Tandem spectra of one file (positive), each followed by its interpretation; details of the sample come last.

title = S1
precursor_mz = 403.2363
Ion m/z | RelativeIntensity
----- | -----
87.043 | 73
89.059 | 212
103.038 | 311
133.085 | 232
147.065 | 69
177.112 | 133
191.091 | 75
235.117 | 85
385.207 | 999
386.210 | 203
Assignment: Probably not a sample metabolite as such: magnesium adduct ion, MgC14H36N4O6Na+. Confidence 0.73. RT = 160 s

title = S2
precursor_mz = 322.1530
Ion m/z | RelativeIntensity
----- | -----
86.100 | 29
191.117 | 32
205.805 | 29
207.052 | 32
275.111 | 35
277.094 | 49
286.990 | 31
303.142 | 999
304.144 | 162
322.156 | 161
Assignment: Ion formula probably C19H20N3O2+. A better scan would help confirm this. RT = 136 s

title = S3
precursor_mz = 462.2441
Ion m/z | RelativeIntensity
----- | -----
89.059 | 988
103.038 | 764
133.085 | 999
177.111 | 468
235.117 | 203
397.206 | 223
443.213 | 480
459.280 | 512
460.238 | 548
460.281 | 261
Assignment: Fragments with one fitting formula: 103.038 C4H7O3+. Ranked ion formulas (unconfirmed): C20H36N3O9+ (66% of fragment height). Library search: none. RT = 170 s

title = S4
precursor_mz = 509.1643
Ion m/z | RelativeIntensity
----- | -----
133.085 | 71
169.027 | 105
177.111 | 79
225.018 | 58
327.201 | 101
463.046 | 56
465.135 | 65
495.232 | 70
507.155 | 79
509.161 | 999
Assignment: Ion formula probably C22H30NaO12+. A better scan would help confirm this. RT = 147 s

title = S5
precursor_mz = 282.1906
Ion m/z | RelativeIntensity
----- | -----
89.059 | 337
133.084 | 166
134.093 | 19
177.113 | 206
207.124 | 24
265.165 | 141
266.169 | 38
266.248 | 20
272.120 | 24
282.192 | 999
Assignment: Ion formula probably C12H28NO6+. A better scan would help confirm this. Confidence 0.83. RT = 156 s.
Fragment ions: 282.192 precursor; 265.165 C12H25O6+ (NH3 lost); 177.113 C8H17O4+; 89.059 C4H9O2+

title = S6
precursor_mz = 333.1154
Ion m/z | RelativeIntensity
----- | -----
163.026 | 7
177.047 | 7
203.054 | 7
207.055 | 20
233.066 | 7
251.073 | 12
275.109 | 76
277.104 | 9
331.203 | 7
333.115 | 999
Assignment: Ion formula probably C12H22NaO9+. Confidence 0.51. RT = 144 s.
Ranked candidates for C12H22O9 [M+Na]+: CC1CC(O)C(O)C(OC2(CO)OC(CO)C(O)C2O)O1: 14%; CC1OC(OC2C(CO)OC(O)C(O)C2O)C(O)CC1O: 3%; other: 83%
Fragment ions: 333.115 precursor; 275.109 C10H20NaO7+ (C2H2O2 lost); 251.073 C7H16NaO8+ (C5H6O lost); 203.054 C8H11O6+

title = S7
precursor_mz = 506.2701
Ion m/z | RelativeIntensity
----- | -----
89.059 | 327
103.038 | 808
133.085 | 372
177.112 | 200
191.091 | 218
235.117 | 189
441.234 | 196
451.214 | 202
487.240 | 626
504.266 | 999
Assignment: Fragments with one fitting formula: 103.038 C4H7O3+, 89.059 C4H9O2+. Often a marker: 89.059 (polyethylene glycol unit); isomers are possible. No formula scored well. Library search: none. RT = 175 s

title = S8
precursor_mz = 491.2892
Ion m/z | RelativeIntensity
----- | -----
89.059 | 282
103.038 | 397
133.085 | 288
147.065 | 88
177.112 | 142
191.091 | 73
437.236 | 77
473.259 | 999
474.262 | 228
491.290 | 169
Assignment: Ion formula probably C28H44O5P+. The call may need more than this one scan. RT = 172 s

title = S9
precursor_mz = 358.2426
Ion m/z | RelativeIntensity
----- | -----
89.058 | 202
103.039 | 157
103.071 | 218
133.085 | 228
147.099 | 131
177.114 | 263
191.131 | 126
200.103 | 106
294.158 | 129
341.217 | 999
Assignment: Ion formula probably C15H36NO8+. Confidence 0.58. RT = 169 s.
Fragment ions: 341.217 C15H33O8+ (NH3 lost); 191.131 C12H17NO+•; 177.114 C11H15NO+•; 103.039 C4H7O3+

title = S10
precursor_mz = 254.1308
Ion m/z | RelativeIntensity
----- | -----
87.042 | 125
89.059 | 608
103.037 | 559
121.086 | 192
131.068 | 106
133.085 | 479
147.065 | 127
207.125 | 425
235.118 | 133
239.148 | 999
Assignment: No formula scored well. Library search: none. RT = 133 s

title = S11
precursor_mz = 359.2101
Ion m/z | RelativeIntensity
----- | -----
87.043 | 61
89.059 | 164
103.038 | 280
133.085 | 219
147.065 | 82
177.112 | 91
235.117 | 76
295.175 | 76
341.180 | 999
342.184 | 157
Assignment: Probably not a sample metabolite as such: magnesium adduct ion, MgC17H35O4S+. Confidence 0.81. RT = 152 s

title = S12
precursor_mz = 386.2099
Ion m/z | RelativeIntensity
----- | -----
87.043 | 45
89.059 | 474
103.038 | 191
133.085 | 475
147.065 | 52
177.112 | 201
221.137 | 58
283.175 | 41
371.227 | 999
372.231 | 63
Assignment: Probably not a sample metabolite as such: magnesium adduct ion, MgC13H34N2O9+. Confidence 0.74. RT = 160 s

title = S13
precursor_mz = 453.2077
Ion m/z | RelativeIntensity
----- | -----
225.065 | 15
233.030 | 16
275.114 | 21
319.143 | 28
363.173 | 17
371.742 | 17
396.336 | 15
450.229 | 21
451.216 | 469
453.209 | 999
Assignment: Ion formula probably C24H31F2O6+. A better scan would help confirm this. RT = 164 s

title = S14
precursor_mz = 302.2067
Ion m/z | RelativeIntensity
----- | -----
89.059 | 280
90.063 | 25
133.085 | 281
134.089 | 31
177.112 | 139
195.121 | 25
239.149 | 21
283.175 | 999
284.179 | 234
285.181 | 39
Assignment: Probably not a sample metabolite as such: magnesium adduct ion, MgC16H31O2Na+. Confidence 0.53. RT = 141 s

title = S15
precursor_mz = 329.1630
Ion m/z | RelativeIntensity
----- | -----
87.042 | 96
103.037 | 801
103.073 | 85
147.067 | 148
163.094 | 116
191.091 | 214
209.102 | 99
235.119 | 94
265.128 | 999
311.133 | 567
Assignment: No formula scored well. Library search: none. RT = 145 s

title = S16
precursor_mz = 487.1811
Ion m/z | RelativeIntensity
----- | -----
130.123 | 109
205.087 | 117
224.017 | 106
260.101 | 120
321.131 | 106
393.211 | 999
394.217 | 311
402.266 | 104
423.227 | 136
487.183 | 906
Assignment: Ion formula probably C22H31O12+. Another ion of the same compound would help confirm this. Some main peaks are unassigned, so the spectrum may be mixed. RT = 147 s

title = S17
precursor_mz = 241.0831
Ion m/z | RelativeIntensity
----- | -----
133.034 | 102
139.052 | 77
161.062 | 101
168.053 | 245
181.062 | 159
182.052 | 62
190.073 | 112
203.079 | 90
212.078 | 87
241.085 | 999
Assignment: Neutral losses: C2H4O2 to 181.062. No formula scored well. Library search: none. RT = 169 s

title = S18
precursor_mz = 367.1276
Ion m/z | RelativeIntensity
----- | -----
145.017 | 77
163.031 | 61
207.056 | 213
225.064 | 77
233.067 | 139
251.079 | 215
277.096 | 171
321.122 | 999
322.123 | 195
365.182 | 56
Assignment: Ion formula probably C20H19N2O5+. A better scan would help confirm this. Confidence 0.79. RT = 141 s.
Fragment ions: 321.122 C19H17N2O3+ (CH2O2 lost); 277.096 C17H13N2O2+ (C3H6O3 lost); 251.079 C12H13NO5+•; 233.067 C12H11NO4+•; 207.056 C13H7N2O+

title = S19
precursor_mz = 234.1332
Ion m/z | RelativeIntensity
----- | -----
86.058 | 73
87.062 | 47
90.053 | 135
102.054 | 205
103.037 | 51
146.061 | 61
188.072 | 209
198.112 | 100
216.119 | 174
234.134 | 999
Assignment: Ion formula probably C10H20NO5+. RT = 133 s

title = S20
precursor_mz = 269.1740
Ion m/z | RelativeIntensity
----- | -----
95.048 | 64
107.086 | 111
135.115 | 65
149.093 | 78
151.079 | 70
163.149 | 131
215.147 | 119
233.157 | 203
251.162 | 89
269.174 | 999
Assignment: Neutral losses: H2O to 251.162. Fragments with one fitting formula: 107.086 C8H11+. No formula scored well. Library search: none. RT = 158 s

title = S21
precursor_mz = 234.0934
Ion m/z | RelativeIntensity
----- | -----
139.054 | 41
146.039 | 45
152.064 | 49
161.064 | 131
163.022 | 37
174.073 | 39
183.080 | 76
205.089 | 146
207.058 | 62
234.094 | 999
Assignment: Neutral losses: C2H4O2 to 174.073. No formula scored well. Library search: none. RT = 167 s

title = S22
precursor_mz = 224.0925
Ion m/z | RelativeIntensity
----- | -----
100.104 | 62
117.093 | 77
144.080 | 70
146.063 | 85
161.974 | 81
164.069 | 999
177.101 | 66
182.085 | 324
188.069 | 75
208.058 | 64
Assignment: Ion C11H14NO4+, likely [M+H]+ of C11H13NO4; structure open. A better scan would help confirm this. Confidence 0.92. RT = 156 s.
Ranked candidates for C11H13NO4 [M+H]+: 3-(3-acetamido-4-hydroxyphenyl)propanoic acid, CC(=O)Nc1cc(CCC(=O)O)ccc1O: 24%; other: 76%
Fragment ions: 164.069 C9H10NO2+ (C2H4O2 lost); 144.080 C10H10N+ (CH4O4 lost)

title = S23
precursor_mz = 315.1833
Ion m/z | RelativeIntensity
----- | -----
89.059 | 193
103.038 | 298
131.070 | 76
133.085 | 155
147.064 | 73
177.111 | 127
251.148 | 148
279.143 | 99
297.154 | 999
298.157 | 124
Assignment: Probably not a sample metabolite as such: magnesium adduct ion, MgC15H31O3S+. Confidence 0.50. RT = 144 s

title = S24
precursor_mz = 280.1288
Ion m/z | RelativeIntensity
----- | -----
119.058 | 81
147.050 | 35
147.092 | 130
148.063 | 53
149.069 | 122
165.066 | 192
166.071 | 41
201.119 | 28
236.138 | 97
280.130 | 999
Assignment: Ion formula probably C13H18N3O4+. A better scan would help confirm this. Confidence 0.87. RT = 148 s.
Ranked candidates for C13H17N3O4 [M+H]+: Cc1ncc(CO)c(C=NN2CCCC2C(=O)O)c1O (in silico): 10%; other: 90%
Fragment ions: 280.130 precursor; 165.066 C8H9N2O2+; 148.063 C8H8N2O+•; 147.092 C9H11N2+

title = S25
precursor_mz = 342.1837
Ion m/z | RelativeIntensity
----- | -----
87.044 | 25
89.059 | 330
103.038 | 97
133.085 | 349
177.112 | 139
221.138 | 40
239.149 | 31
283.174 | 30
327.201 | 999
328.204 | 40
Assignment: Probably not a sample metabolite as such: magnesium adduct ion, MgC18H28N3S+. Confidence 0.64. RT = 151 s

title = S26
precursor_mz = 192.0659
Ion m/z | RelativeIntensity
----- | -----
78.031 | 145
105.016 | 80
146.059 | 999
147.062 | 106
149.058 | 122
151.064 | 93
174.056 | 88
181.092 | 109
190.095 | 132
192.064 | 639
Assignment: Ion formula probably C10H10NO3+. RT = 156 s

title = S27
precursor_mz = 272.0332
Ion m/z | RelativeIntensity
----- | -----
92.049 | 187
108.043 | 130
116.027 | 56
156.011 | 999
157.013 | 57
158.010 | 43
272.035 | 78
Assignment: Ranked ion formulas (unconfirmed): C9H10N3O5S+ (78% of fragment height). The first would be C9H9N3O5S as [M+H]+. Under C9H10N3O5S+: assigned ions: 156.011 C6H6NO2S+, 116.027 C3H6N3S+, 108.043 C6H6NO+, 92.049 C6H6N+. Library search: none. RT = 164 s

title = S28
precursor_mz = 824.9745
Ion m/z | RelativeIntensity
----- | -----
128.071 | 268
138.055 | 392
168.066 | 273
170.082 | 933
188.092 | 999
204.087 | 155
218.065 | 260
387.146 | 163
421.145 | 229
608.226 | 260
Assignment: Fragments with one fitting formula: 170.082 C8H12NO3+, 168.066 C8H10NO3+, 138.055 C7H8NO2+, 128.071 C6H10NO2+. No formula scored well. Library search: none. RT = 141 s

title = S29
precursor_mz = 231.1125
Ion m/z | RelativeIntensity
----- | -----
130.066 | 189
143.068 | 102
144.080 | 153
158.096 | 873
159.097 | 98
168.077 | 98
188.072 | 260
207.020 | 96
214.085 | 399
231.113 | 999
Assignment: Ion formula C13H15N2O2+; adduct and structure open. A better scan would help confirm this. RT = 146 s

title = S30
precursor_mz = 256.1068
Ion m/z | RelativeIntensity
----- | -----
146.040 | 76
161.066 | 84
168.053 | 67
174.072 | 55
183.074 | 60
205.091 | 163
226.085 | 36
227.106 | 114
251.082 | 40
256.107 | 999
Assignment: No formula scored well. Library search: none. RT = 173 s

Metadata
Sample origin: Homo sapiens
Instrument: maXis
Study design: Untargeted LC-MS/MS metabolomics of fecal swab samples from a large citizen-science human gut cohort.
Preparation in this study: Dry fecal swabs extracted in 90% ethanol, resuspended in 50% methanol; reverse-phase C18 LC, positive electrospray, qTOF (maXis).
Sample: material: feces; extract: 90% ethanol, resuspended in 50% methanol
Title: AmericanGut3K dataset
Tags: Fecal
MassIVE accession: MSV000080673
